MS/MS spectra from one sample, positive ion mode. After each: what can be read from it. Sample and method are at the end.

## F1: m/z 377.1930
377.1938, 187 = precursor
360.1808, 51
359.1855, 188
342.1754, 146
341.1711, 999 = C16H25N2O6+ (2 H2O lost)
294.1513, 85
293.1541, 332
216.1239, 435 = C10H18NO4+
215.1384, 66
198.1127, 136 = C10H16NO3+
150.0907, 127
116.0710, 117 = C5H10NO2+
Which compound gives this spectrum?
Likely formula C16H28N2O8 ([M+H]+, ion C16H29N2O8+). A better scan would help confirm this. Eluted at 151 s.

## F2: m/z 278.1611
261.1537, 123
260.1505, 999 = C12H22NO5+ (H2O lost)
243.1431, 113
242.1385, 267
232.1561, 75 = C11H22NO4+ (CH2O2 lost)
214.1444, 426 = C11H20NO3+ (CH2O2 + H2O lost)
145.0741, 136
140.1086, 57
136.0751, 428
120.0803, 51 = C8H10N+
116.0720, 150 = C5H10NO2+
114.0544, 42
88.0374, 51
87.0311, 55
86.0963, 91 = C5H12N+
What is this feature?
Likely formula C12H23NO6 ([M+H]+, ion C12H24NO6+). A better scan would help confirm this. Eluted at 153 s.

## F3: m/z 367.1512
367.1517, 133 = precursor
350.1446, 123
349.1409, 999 = C17H21N2O6+ (H2O lost)
333.1173, 76
332.1150, 391 = C17H18NO6+ (H2O + NH3 lost)
331.1302, 252 = C17H19N2O5+ (2 H2O lost)
321.1442, 54
314.1093, 43
313.1187, 70 = C17H17N2O4+ (3 H2O lost)
303.1375, 67
283.1109, 75
277.1255, 50
276.1239, 308 = C15H18NO4+ (C2H5NO3 lost)
271.1092, 86 = C15H15N2O3+ (C2H8O4 lost)
258.1142, 128 = C15H16NO3+
247.1087, 57 = C13H15N2O3+
230.1018, 74
229.0983, 532 = C13H13N2O2+
218.0665, 113 = C8H12NO6+
202.0871, 59 = C12H12NO2+
189.0745, 42
188.0714, 586 = C11H10NO2+
183.0935, 81
170.0607, 78 = C11H8NO+
168.0829, 103
156.0812, 123 = C11H10N+
146.0611, 458 = C9H8NO+
144.0809, 258 = C10H10N+
143.0744, 71
142.0655, 44 = C10H8N+
132.0815, 169 = C9H10N+
130.0658, 229 = C9H8N+
118.0648, 183 = C8H8N+
115.0536, 43
Which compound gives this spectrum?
[M+H]+ of C17H22N2O7; probably 1-beta-D-Glucopyranosyl-L-tryptophan, NC(Cc1cn(C2OC(CO)C(O)C(O)C2O)c2ccccc12)C(=O)O or a near isomer. Eluted at 154 s.
Candidates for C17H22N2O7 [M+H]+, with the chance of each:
Tryptophan 2-C-mannoside, NC(Cc1c(C2OC(CO)C(O)C(O)C2O)[nH]c2ccccc12)C(=O)O: 30%
1-beta-D-Glucopyranosyl-L-tryptophan, NC(Cc1cn(C2OC(CO)C(O)C(O)C2O)c2ccccc12)C(=O)O: 22%
O=C(O)C1Cc2c([nH]c3ccccc23)C(C(O)C(O)C(O)C(O)CO)N1: 3%
something else: 45%

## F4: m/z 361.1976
361.1991, 139 = precursor
359.1816, 111
346.1514, 78
344.1873, 141
343.1893, 800
326.1838, 144 = C16H26N2O5+•
325.1773, 999 = C16H25N2O5+ (2 H2O lost)
323.1526, 72
309.1829, 280
308.1713, 120
307.1667, 749 = C16H23N2O4+ (3 H2O lost)
252.1562, 81
229.1648, 72
225.1114, 86
216.1417, 158
215.1384, 87
213.1584, 166
208.0947, 93
200.1293, 752 = C10H18NO3+
200.1027, 70
197.1302, 157 = C10H17N2O2+
185.1655, 124 = C10H21N2O+
182.1227, 234
171.1184, 114 = C13H15+
166.1232, 84 = C10H16NO+
164.1091, 258
163.0776, 105
142.0884, 92
130.0522, 86
128.1104, 81
126.0916, 281 = C7H12NO+
122.0963, 68 = C8H12N+
116.0699, 527
114.0535, 81
95.0868, 71 = C7H11+
83.0862, 78 = C6H11+
What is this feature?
Best ion formula, uncertain: C16H29N2O7+. Eluted at 155 s.

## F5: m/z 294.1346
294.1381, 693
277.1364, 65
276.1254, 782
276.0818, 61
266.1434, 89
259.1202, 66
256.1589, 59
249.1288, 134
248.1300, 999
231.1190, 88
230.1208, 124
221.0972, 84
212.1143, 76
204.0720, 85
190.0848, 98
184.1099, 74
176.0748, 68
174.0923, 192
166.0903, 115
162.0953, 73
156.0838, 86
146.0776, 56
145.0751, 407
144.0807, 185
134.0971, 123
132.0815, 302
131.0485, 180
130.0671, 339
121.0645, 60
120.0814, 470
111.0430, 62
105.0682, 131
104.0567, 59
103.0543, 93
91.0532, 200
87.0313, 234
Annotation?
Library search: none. No confident formula. Neutral losses: CH2O2 to 248.1300, C6H10O5 to 132.0815. By mass alone: 134.0971 C9H12N+, 132.0815 C9H10N+, 120.0814 C8H10N+, 103.0543 C8H7+. Possible markers: 120.0814 (phenylalanine immonium). Eluted at 156 s.

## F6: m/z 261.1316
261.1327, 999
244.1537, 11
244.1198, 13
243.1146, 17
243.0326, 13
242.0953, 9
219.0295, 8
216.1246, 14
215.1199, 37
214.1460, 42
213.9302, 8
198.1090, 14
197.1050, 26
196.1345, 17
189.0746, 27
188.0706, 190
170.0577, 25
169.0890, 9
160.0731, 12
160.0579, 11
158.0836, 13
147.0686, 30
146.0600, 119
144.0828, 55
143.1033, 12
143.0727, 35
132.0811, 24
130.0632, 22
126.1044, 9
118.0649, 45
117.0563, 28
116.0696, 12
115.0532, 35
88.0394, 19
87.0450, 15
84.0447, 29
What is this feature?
Best ion formula, uncertain: C10H22NaO6+. This ion alone may not settle the call. Eluted at 158 s.

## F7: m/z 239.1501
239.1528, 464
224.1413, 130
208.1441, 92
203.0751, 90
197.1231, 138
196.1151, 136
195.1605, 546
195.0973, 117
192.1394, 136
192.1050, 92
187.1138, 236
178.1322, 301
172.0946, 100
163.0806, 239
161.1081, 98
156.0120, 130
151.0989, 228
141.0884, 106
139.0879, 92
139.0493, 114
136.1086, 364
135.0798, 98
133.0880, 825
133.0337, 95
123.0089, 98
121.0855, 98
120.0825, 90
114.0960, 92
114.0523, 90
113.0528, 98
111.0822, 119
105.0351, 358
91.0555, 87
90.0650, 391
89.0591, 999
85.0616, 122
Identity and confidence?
Best ion formula, uncertain: C11H19N4O2+. A better scan would help confirm this. Eluted at 158 s.

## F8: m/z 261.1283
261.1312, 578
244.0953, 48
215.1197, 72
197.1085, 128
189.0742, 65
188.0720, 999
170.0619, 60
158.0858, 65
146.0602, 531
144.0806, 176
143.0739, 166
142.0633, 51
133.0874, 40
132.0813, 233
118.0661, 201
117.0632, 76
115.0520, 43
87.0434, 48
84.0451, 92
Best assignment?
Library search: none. No confident formula. By mass alone: 84.0451 C4H6NO+. Eluted at 159 s.

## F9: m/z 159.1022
159.1017, 67 = precursor
141.0916, 999 = C8H13O2+ (H2O lost)
98.0691, 57
97.0662, 543
95.0848, 124
81.0705, 47 = C6H9+ (C2H6O3 lost)
Best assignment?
Likely formula C8H14O3 ([M+H]+, ion C8H15O3+). A better scan would help confirm this. Eluted at 159 s.

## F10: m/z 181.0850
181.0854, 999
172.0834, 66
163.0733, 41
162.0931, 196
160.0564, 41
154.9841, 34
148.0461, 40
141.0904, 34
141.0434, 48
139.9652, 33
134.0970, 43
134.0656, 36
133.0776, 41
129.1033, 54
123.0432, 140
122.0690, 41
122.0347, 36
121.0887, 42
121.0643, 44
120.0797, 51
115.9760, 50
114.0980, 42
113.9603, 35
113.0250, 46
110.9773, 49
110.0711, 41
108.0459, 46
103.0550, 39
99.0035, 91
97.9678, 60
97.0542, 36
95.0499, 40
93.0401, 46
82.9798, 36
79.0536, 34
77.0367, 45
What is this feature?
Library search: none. No confident formula. Neutral losses: H2O to 163.0733, C2H4O2 to 121.0643. By mass alone: 103.0550 C8H7+, 95.0499 C6H7O+. Eluted at 160 s.

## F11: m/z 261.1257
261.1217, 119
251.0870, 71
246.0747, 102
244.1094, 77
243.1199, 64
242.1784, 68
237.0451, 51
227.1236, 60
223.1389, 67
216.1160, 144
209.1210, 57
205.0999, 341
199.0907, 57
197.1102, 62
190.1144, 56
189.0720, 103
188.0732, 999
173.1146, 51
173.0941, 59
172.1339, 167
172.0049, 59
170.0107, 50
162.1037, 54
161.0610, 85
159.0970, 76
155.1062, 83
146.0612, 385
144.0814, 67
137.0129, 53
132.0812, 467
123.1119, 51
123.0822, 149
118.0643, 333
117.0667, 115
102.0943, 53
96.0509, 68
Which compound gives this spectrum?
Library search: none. No confident formula. By mass alone: 172.1339 C9H18NO2+, 144.0814 C10H10N+, 132.0812 C9H10N+, 117.0667 C4H9N2O2+. Eluted at 160 s.

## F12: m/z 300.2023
284.1763, 77
283.1757, 999 = C12H27O7+ (NH3 lost)
281.1542, 60
254.1781, 56
239.1500, 69 = C10H23O6+ (*OCCOCCOCCOCCOCCO)
231.1480, 53
230.1388, 194 = C11H20NO4+ (CH10O3 lost)
212.1364, 42
209.0909, 47
195.1207, 120
177.1132, 301
137.0615, 170
133.0865, 806 = C6H13O3+ (*CCOCCOCCO)
95.0862, 46 = C7H11+
89.0596, 953 = C4H9O2+ (*CCOCCO)
81.0692, 52 = C6H9+
What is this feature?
[M+NH4]+ of C12H26O7, probably Hexaethylene glycol, OCCOCCOCCOCCOCCOCCO. Class: Organooxygen compounds. Eluted at 161 s.
Candidates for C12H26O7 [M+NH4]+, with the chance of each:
Hexaethylene glycol, OCCOCCOCCOCCOCCOCCO: 90%
something else: 10%

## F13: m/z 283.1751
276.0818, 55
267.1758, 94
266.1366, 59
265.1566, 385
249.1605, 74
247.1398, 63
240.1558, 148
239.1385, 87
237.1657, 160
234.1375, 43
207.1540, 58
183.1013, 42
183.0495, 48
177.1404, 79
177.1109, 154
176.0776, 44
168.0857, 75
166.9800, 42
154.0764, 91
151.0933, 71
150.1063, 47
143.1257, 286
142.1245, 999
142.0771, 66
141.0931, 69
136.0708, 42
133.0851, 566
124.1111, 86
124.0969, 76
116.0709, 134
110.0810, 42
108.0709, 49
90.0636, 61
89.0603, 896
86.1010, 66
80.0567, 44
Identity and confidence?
Best ion formula, uncertain: C12H27O7+. A better scan would help confirm this. Eluted at 161 s.

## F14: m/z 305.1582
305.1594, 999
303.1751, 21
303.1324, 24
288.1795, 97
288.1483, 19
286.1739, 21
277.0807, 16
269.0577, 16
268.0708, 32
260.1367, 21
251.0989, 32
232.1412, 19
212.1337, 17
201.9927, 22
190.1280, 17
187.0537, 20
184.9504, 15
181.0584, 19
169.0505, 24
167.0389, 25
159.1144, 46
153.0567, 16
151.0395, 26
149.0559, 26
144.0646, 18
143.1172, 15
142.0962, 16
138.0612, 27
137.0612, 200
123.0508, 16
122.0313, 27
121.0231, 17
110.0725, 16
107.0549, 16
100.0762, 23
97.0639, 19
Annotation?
Best ion formula, uncertain: C12H26NaO7+. This ion alone may not settle the call. Eluted at 162 s.

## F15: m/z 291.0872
291.0889, 65 = precursor
274.1677, 102
256.1540, 72
207.0642, 100
180.1440, 42
165.0546, 116 = C9H9O3+
161.0616, 70
147.0467, 213
143.0517, 48
139.0403, 999 = C7H7O3+
124.0468, 70
123.0448, 496 = C7H7O2+
119.0501, 43 = C8H7O+
What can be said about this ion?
Tentatively epicatechin, Oc1cc(O)c2c(c1)OC(c1ccc(O)c(O)c1)C(O)C2 or a related isomer (C15H14O6, [M+H]+). A better scan would help confirm this. Eluted at 162 s.
Candidates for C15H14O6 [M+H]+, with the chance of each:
epicatechin, Oc1cc(O)c2c(c1)OC(c1ccc(O)c(O)c1)C(O)C2: 32%
2-(2,3-dihydroxyphenyl)-3,4-dihydro-2H-chromene-3,5,7-triol, Oc1cc(O)c2c(c1)OC(c1cccc(O)c1O)C(O)C2: 5%
Robinetinidol, Oc1ccc2c(c1)OC(c1cc(O)c(O)c(O)c1)C(O)C2: 4%
something else: 59%

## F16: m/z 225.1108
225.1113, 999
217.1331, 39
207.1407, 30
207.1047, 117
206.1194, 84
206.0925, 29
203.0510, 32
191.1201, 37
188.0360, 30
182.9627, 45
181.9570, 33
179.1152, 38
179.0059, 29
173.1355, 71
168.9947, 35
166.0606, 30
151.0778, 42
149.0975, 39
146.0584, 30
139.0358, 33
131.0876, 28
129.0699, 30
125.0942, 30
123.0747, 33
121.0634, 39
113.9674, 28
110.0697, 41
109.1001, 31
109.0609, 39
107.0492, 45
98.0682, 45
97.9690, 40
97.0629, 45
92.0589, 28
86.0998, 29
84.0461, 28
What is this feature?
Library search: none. No confident formula. By mass alone: 107.0492 C7H7O+. Eluted at 162 s.

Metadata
Sample origin: Homo sapiens
Acquired on: maXis
Study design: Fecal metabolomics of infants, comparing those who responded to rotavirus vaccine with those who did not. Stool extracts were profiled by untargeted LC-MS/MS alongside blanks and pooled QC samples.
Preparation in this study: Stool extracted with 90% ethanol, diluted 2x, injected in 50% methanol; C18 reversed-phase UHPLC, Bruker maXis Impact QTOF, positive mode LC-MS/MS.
Clinical group: rotavirus vaccine responder
Extract: 90% ethanol
Material: stool
Treatment: antibiotic use: <1 month
Cesarean delivery: Yes
Study: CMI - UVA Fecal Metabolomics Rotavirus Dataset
